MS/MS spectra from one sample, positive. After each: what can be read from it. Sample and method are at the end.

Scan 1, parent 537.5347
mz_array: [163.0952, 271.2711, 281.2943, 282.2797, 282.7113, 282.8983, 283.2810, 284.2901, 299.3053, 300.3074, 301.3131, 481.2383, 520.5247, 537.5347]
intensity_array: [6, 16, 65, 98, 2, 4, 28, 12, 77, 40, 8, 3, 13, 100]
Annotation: Likely formula C34H68N2O2 ([M+H]+, ion C34H69N2O2+). A better scan would help confirm this. Confidence 0.93. RT = 13.1 min.
Structure candidates for C34H68N2O2 [M+H]+, most likely first: N-[2-(hexadecanoylamino)ethyl]hexadecanamide, CCCCCCCCCCCCCCCC(=O)NCCNC(=O)CCCCCCCCCCCCCCC 45%; other 55%
Fragment ions: m/z 281.2943 C18H37N2+; m/z 282.2797 C18H36NO+; m/z 299.3053 C18H39N2O+; m/z 537.5347 precursor

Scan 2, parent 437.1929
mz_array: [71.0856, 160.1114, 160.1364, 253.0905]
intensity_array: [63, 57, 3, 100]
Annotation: Tentative composition C24H30NaO6+. A better scan would help confirm this. Much of the strong signal is not assigned to this ion. RT = 13.1 min

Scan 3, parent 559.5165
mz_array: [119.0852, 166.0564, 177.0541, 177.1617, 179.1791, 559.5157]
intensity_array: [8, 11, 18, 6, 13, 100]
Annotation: Tentative composition C34H68N2NaO2+. This ion alone may not settle the call. RT = 13.1 min

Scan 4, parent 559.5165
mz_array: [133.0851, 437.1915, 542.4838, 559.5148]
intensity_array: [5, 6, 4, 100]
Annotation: Composition C34H68N2NaO2+; not identified further. This ion alone may not settle the call. RT = 13.1 min

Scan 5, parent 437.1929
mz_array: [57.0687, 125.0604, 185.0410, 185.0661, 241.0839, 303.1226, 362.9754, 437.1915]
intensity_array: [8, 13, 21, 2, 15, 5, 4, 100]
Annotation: [M+Na]+ of C24H30O6; a weak lead is Eplerenone, COC(=O)C1CC2=CC(=O)CCC2(C)C23OC2CC2(C)C(CCC24CCC(=O)O4)C13 or something close to it. A better scan would help confirm this. Confidence 0.59. RT = 13.2 min.
Structure candidates for C24H30O6 [M+Na]+, most likely first: Eplerenone, COC(=O)C1CC2=CC(=O)CCC2(C)C23OC2CC2(C)C(CCC24CCC(=O)O4)C13 31%; Myrtucommulone B, CC(C)C(=O)c1c(O)cc(O)c2c1OC1=C(C(=O)C(C)(C)C(=O)C1(C)C)C2C(C)C 4%; other 65%
Fragment ions: m/z 125.0604 C7H9O2+; m/z 185.0410 C6H10NaO5+; m/z 241.0839 C13H14NaO3+ (C11H16O3 lost); m/z 303.1226 C17H19O5+ (C7H11NaO lost); m/z 437.1915 precursor

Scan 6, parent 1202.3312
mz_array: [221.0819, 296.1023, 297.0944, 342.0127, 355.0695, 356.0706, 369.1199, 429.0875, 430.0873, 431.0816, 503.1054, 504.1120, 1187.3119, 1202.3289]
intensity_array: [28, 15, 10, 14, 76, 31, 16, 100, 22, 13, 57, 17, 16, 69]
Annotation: Likely siloxane background ion. Confidence 0.95. RT = 13.2 min

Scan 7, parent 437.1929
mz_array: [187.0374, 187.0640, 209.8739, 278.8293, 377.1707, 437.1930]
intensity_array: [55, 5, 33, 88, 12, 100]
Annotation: Composition C24H30NaO6+; not identified further. A better scan would help confirm this. RT = 13.2 min

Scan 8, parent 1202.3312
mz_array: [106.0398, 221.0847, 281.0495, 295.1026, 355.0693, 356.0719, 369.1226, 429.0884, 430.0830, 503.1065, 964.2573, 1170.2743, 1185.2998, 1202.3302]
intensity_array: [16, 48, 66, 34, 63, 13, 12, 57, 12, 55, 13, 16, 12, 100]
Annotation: Neutral losses: NH3 to 1185.2998. Low-mass fragments fit 106.0398 C5H4N3+. No formula scored well. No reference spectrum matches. RT = 13.2 min

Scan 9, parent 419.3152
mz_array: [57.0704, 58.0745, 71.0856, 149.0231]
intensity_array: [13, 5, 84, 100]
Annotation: [M+H]+ of C26H42O4; a weak lead is Diisononyl phthalate, CC(C)CCCCCCOC(=O)c1ccccc1C(=O)OCCCCCCC(C)C or something close to it. Class: Benzene and substituted derivatives. Confidence 0.59. RT = 13.2 min.
Structure candidates for C26H42O4 [M+H]+, most likely first: Diisononyl phthalate, CC(C)CCCCCCOC(=O)c1ccccc1C(=O)OCCCCCCC(C)C 59%; Bis(3,5,5-trimethylhexyl) phthalate, CC(CCOC(=O)c1ccccc1C(=O)OCCC(C)CC(C)(C)C)CC(C)(C)C 7%; CC(C)CCCCCCCOC(=O)c1ccccc1C(=O)OCCCCCC(C)C 5%; bis(2,6-dimethylheptyl) benzene-1,2-dicarboxylate, CC(C)CCCC(C)COC(=O)c1ccccc1C(=O)OCC(C)CCCC(C)C 3%; other 26%
Fragment ions: m/z 57.0704 C4H9+; m/z 71.0856 C5H11+; m/z 149.0231 C8H5O3+

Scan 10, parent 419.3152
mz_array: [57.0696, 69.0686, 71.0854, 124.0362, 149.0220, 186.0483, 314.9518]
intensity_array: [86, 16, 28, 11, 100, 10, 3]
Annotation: Composition C26H43O4+; not identified further. A better scan would help confirm this. RT = 13.2 min

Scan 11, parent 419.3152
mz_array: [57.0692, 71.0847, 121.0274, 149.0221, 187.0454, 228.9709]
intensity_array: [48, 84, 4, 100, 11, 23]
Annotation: Composition C26H43O4+; not identified further. A better scan would help confirm this. RT = 13.2 min

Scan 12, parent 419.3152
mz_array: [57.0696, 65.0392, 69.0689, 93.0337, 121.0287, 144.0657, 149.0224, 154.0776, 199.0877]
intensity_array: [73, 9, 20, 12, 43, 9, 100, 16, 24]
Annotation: Likely formula C26H42O4 ([M+H]+, ion C26H43O4+). Class: Benzene and substituted derivatives. Confidence 0.95. RT = 13.3 min.
Structure candidates for C26H42O4 [M+H]+, most likely first: Diisononyl phthalate, CC(C)CCCCCCOC(=O)c1ccccc1C(=O)OCCCCCCC(C)C 25%; Bis(3,5,5-trimethylhexyl) phthalate, CC(CCOC(=O)c1ccccc1C(=O)OCCC(C)CC(C)(C)C)CC(C)(C)C 9%; CC(C)CCCCCCCCOC(=O)c1ccccc1C(=O)OCCCCC(C)C 9%; CC(C)CCCCCCCOC(=O)c1ccccc1C(=O)OCCCCCC(C)C 7%; Octyl decyl phthalate, CCCCCCCCCCOC(=O)c1ccccc1C(=O)OCCCCCCCC 5%; other 45%
Fragment ions: m/z 57.0696 C4H9+; m/z 65.0392 C5H5+; m/z 69.0689 C5H9+; m/z 93.0337 C6H5O+; m/z 121.0287 C7H5O2+; m/z 149.0224 C8H5O3+; m/z 154.0776 C12H10+•

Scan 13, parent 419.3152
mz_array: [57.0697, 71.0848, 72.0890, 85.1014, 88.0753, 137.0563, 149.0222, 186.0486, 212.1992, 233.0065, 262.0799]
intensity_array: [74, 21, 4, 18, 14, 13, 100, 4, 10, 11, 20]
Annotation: Composition C26H43O4+; not identified further. A better scan would help confirm this. RT = 13.4 min

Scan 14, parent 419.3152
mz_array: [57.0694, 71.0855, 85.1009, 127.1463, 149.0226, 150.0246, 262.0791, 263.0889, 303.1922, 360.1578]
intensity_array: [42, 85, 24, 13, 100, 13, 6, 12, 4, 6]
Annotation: Formula candidates: C26H43O4+ 0.80. Top candidate: [M+H]+ of C26H42O4. Under C26H43O4+: main product ions: 149.0226 C8H5O3+, 85.1009 C6H13+, 71.0855 C5H11+, 57.0694 C4H9+. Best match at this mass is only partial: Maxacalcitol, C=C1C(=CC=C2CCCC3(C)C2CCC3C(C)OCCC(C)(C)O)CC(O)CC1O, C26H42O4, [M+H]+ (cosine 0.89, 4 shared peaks). RT = 13.4 min

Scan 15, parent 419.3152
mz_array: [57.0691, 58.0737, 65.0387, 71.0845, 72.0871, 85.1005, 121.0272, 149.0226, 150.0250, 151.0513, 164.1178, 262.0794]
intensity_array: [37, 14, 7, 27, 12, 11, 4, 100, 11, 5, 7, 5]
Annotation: Likely formula C26H42O4 ([M+H]+, ion C26H43O4+). Class: Benzene and substituted derivatives. A better scan would help confirm this. Confidence 0.78. RT = 13.4 min.
Structure candidates for C26H42O4 [M+H]+, most likely first: Diisononyl phthalate, CC(C)CCCCCCOC(=O)c1ccccc1C(=O)OCCCCCCC(C)C 30%; Octyl decyl phthalate, CCCCCCCCCCOC(=O)c1ccccc1C(=O)OCCCCCCCC 6%; Dinonyl phthalate, CCCCCCCCCOC(=O)c1ccccc1C(=O)OCCCCCCCCC 5%; other 59%
Fragment ions: m/z 57.0691 C4H9+; m/z 65.0387 C5H5+; m/z 71.0845 C5H11+; m/z 85.1005 C6H13+; m/z 149.0226 C8H5O3+

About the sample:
Organism or sample type: Tunicata
Acquired on: 6545 Q-TOF LC/MS
Study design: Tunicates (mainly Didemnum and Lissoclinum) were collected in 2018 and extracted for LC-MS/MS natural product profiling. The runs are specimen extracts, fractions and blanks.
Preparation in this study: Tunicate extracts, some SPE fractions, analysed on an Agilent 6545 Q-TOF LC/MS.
Method: Agilent 6545 Q-TOF LC/MS
Material: tunicate
Project: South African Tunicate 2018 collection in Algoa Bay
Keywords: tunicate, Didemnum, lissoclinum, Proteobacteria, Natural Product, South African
